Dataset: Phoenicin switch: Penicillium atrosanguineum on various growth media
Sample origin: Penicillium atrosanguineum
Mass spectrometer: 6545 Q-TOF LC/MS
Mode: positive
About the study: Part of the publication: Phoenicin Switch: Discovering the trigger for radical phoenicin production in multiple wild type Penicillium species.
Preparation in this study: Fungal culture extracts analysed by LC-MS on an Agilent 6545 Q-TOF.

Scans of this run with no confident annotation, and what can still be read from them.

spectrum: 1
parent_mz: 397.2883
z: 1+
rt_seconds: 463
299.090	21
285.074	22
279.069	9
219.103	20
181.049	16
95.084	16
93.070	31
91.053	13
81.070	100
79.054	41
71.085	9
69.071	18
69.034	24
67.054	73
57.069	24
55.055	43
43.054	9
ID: Tentative formulas, best first: C30H37+ 0.86. Under C30H37+: main product ions: 95.084 C7H11+, 93.070 C7H9+, 91.053 C7H7+, 81.070 C6H9+, 79.054 C6H7+, 71.085 C5H11+, 67.054 C5H7+, 57.069 C4H9+, 55.055 C4H7+, 43.054 C3H7+. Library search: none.

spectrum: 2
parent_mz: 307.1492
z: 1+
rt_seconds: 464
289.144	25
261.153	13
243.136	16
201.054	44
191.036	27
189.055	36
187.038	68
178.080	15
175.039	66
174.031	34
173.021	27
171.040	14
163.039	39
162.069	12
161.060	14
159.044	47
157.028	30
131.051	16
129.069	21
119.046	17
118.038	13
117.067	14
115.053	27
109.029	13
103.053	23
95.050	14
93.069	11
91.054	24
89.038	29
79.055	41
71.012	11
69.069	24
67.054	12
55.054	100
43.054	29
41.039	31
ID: Fragments with one fitting formula: 129.069 C10H9+, 95.050 C6H7O+, 93.069 C7H9+, 91.054 C7H7+, 89.038 C7H5+, 79.055 C6H7+, 71.012 C3H3O2+, 69.069 C5H9+, 67.054 C5H7+, 55.054 C4H7+, 43.054 C3H7+, 41.039 C3H5+. No confident formula. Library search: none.

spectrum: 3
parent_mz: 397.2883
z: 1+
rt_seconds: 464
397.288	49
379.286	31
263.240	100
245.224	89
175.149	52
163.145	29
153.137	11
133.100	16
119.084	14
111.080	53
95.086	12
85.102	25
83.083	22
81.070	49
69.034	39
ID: Fragments with one fitting formula: 95.086 C7H11+, 85.102 C6H13+, 81.070 C6H9+, 69.034 C4H5O+. No confident formula. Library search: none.

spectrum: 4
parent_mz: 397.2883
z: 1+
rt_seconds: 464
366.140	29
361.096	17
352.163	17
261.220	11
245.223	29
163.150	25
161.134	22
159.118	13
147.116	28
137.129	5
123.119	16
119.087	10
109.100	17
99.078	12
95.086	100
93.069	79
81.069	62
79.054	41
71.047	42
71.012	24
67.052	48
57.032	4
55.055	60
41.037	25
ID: Fragments with one fitting formula: 95.086 C7H11+, 93.069 C7H9+, 81.069 C6H9+, 79.054 C6H7+, 71.012 C3H3O2+, 55.055 C4H7+. No confident formula. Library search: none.

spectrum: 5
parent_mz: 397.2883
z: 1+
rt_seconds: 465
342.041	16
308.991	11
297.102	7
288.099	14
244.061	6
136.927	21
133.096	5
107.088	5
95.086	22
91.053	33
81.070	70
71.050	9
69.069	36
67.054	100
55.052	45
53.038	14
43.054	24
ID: Fragments with one fitting formula: 95.086 C7H11+, 91.053 C7H7+, 81.070 C6H9+, 71.050 C4H7O+, 69.069 C5H9+, 67.054 C5H7+, 43.054 C3H7+. No confident formula. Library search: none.

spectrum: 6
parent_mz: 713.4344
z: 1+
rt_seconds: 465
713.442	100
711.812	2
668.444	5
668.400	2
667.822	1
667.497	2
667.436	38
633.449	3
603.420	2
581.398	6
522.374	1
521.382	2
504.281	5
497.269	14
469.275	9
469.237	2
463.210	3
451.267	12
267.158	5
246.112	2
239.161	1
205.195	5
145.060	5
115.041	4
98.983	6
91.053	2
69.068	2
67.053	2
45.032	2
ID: Fragments with one fitting formula: 145.060 C5H9N2O3+, 45.032 C2H5O+. No confident formula. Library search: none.

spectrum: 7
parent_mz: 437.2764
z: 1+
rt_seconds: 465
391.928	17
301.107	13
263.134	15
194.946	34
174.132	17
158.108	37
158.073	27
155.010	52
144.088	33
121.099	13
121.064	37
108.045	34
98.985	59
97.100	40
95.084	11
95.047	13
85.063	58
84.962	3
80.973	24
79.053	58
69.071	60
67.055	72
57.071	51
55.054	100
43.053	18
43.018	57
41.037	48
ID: Fragments with one fitting formula: 108.045 C6H6NO+, 97.100 C7H13+, 79.053 C6H7+, 67.055 C5H7+, 57.071 C4H9+, 55.054 C4H7+, 43.053 C3H7+, 43.018 C2H3O+. No confident formula. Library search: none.

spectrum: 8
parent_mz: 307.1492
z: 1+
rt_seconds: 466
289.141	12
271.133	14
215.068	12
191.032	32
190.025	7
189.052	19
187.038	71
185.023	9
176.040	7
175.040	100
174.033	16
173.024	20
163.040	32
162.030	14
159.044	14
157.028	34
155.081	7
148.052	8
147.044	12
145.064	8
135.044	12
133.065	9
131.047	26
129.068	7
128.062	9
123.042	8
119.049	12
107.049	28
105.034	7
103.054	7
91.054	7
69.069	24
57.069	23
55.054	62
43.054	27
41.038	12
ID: Fragments with one fitting formula: 103.054 C8H7+, 91.054 C7H7+, 69.069 C5H9+, 57.069 C4H9+, 55.054 C4H7+, 43.054 C3H7+, 41.038 C3H5+. No confident formula. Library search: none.

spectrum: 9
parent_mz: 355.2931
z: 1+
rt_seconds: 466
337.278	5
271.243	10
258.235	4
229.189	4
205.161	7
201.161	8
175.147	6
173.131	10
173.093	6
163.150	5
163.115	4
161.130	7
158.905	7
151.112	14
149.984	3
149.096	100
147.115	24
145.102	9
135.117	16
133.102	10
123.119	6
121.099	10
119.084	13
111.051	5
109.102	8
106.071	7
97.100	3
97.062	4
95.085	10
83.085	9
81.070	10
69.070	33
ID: Fragments with one fitting formula: 151.112 C10H15O+, 149.096 C10H13O+, 135.117 C10H15+, 133.102 C10H13+, 83.085 C6H11+, 81.070 C6H9+, 69.070 C5H9+. Tentative formulas, best first: C20H39N2O3+ 0.25. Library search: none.

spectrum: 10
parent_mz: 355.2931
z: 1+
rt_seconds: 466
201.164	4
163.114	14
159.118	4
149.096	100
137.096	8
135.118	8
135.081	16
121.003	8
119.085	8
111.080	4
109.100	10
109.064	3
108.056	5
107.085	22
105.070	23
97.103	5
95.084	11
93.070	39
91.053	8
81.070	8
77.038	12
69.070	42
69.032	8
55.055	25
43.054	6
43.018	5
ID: Fragments with one fitting formula: 135.118 C10H15+, 135.081 C9H11O+, 119.085 C9H11+, 107.085 C8H11+, 105.070 C8H9+, 93.070 C7H9+, 81.070 C6H9+, 77.038 C6H5+, 69.070 C5H9+, 55.055 C4H7+, 43.054 C3H7+. Tentative formulas, best first: C20H39N2O3+ 0.33. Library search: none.

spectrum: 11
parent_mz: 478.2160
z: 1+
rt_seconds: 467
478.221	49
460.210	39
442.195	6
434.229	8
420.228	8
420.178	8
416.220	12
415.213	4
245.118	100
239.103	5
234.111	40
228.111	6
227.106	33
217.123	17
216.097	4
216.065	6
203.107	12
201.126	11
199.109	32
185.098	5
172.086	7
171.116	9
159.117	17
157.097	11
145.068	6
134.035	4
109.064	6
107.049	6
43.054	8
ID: Fragments with one fitting formula: 159.117 C12H15+, 43.054 C3H7+. Tentative formulas, best first: C23H32N3O8+ 0.15. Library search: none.

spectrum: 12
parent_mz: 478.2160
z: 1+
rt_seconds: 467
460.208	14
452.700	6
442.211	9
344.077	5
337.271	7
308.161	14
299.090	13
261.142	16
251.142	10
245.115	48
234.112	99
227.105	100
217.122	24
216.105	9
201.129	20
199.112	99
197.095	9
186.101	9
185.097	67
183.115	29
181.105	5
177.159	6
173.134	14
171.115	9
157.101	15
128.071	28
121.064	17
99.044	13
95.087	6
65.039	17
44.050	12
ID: Fragments with one fitting formula: 157.101 C12H13+, 65.039 C5H5+, 44.050 C2H6N+. No confident formula. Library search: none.

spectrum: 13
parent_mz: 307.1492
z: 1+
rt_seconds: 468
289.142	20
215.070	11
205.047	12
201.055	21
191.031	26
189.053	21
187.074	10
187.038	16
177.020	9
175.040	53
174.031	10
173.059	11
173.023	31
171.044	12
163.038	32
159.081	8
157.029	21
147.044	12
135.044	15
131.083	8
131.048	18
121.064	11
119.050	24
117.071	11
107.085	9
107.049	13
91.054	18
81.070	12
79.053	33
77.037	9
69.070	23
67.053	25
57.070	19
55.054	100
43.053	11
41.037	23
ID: Fragments with one fitting formula: 117.071 C9H9+, 107.085 C8H11+, 91.054 C7H7+, 81.070 C6H9+, 79.053 C6H7+, 69.070 C5H9+, 57.070 C4H9+, 55.054 C4H7+, 43.053 C3H7+. No confident formula. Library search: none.

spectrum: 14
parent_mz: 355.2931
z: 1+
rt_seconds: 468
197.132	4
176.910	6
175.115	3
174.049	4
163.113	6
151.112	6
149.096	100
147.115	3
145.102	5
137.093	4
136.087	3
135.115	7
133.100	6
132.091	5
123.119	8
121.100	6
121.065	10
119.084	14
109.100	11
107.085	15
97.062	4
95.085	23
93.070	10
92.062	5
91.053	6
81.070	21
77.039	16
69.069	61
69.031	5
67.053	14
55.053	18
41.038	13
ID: Fragments with one fitting formula: 151.112 C10H15O+, 133.100 C10H13+, 107.085 C8H11+, 95.085 C7H11+, 93.070 C7H9+, 81.070 C6H9+, 77.039 C6H5+, 69.069 C5H9+, 41.038 C3H5+. Tentative formulas, best first: C20H39N2O3+ 0.23. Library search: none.

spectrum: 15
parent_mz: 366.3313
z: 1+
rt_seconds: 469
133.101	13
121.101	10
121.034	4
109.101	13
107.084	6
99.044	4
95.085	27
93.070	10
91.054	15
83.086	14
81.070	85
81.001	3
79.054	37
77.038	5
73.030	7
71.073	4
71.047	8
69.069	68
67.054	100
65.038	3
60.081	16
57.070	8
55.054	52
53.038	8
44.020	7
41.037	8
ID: Fragments with one fitting formula: 133.101 C10H13+, 121.101 C9H13+, 109.101 C8H13+, 95.085 C7H11+, 93.070 C7H9+, 91.054 C7H7+, 83.086 C6H11+, 81.070 C6H9+, 79.054 C6H7+, 77.038 C6H5+, 69.069 C5H9+, 67.054 C5H7+, 60.081 C3H10N+, 57.070 C4H9+, 55.054 C4H7+. No confident formula. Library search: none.

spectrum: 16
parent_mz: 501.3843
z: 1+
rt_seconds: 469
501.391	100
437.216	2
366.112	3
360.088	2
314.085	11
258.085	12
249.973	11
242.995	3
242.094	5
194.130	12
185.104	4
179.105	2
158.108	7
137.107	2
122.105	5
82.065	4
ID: Fragments with one fitting formula: 137.107 C8H13N2+, 82.065 C5H8N+. No confident formula. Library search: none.
